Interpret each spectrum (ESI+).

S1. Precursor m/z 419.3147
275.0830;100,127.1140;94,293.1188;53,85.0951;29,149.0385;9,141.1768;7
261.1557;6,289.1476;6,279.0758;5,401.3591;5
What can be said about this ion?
Best ion formula, uncertain: C26H43O4+. This scan alone may not settle the call. Much of the strong signal is not assigned to this ion. It comes off at 12.8 min.

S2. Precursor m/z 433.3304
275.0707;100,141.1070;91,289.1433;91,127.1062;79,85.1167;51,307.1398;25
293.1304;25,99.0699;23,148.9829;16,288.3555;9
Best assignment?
Best ion formula, uncertain: C27H45O4+. This scan alone may not settle the call. Much of the strong signal is not assigned to this ion. It comes off at 14.4 min.

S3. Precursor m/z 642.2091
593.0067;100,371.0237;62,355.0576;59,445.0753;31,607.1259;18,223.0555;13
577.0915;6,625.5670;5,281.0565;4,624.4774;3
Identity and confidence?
Reads as siloxane background ion. This scan alone may not settle the call. (p = 0.93). It comes off at 13.1 min.

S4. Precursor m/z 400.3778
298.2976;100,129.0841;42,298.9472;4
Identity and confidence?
Best ion formula, uncertain: C24H50NO3+. Much of the strong signal is not assigned to this ion. It comes off at 13.8 min.

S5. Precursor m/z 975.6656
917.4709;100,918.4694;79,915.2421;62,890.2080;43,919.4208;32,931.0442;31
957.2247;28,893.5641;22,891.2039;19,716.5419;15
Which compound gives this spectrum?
Best ion formula, uncertain: C58H91N2O10+. This ion alone may not settle the call. Much of the strong signal is not assigned to this ion. It comes off at 13.1 min.

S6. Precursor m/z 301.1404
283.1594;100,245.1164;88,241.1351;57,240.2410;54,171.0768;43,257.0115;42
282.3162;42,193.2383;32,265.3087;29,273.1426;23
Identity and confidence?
Best ion formula, uncertain: C16H22NaO4+. It comes off at 14.0 min.

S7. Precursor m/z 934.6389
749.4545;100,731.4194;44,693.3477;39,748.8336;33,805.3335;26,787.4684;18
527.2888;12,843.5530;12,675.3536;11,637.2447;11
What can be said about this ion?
Best ion formula, uncertain: C56H88NO10+. This scan alone may not settle the call. It comes off at 13.0 min.

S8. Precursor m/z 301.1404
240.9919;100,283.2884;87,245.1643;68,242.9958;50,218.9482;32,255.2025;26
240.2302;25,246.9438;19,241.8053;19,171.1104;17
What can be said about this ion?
Best ion formula, uncertain: C16H22NaO4+. This scan alone may not settle the call. It comes off at 12.5 min.

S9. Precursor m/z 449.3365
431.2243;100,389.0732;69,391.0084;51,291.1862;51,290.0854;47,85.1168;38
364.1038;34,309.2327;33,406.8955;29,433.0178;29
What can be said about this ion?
Best ion formula, uncertain: C26H45N2O4+. This scan alone may not settle the call. Much of the strong signal is not assigned to this ion. It comes off at 13.6 min.

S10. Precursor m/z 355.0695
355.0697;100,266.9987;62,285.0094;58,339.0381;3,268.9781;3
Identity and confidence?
Reads as siloxane background ion. (p = 0.95). It comes off at 13.6 min.

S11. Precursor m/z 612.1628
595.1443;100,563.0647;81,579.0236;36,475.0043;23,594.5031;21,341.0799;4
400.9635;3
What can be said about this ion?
Reads as siloxane background ion. This scan alone may not settle the call. (p = 0.93). It comes off at 14.0 min.

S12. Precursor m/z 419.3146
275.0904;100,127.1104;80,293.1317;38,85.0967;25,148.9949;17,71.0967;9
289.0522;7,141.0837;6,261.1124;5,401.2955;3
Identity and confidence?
Composition C26H43O4+; not identified further. This scan alone may not settle the call. Much of the strong signal is not assigned to this ion. It comes off at 13.5 min.

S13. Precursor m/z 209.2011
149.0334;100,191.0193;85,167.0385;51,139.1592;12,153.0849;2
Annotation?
Reads as siloxane background ion. This scan alone may not settle the call. (p = 0.80). It comes off at 12.4 min.

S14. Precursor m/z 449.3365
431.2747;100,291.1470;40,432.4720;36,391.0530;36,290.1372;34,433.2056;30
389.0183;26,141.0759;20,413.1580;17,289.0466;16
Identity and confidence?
Best ion formula, uncertain: C26H45N2O4+. This scan alone may not settle the call. Much of the strong signal is not assigned to this ion. It comes off at 12.9 min.

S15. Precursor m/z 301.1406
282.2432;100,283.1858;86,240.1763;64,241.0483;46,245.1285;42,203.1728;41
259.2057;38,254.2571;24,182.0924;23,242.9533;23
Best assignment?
Best ion formula, uncertain: C16H22NaO4+. This scan alone may not settle the call. It comes off at 13.3 min.

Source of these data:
Organism: Homo sapiens
Run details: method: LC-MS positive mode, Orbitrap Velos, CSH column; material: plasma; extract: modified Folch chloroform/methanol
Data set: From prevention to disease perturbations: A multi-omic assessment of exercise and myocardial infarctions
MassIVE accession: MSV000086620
